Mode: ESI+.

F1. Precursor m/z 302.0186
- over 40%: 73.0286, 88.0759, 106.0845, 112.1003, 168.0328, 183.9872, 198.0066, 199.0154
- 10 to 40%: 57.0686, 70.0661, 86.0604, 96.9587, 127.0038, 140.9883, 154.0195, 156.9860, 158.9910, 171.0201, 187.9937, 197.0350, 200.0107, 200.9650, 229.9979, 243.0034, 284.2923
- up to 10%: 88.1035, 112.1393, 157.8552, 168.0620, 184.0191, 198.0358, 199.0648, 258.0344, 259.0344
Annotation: Small ions: 88.0759 C4H10NO+, 86.0604 C4H8NO+, 73.0286 C3H5O2+. It comes off at 34.5 min.

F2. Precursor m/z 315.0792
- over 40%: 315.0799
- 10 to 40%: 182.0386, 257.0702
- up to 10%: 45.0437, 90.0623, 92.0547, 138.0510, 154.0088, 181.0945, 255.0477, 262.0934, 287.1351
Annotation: Tentative composition C10H16N2NaO8+. The call may need more than this one scan. It comes off at 34.4 min.

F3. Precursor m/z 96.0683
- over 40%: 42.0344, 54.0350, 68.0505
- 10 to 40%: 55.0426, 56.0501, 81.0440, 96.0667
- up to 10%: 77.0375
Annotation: Small ions: 81.0440 C4H5N2+, 56.0501 C3H6N+, 42.0344 C2H4N+. It comes off at 34.6 min.

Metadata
Species: Homo sapiens
MS platform: 6545 Q-TOF LC/MS
Project: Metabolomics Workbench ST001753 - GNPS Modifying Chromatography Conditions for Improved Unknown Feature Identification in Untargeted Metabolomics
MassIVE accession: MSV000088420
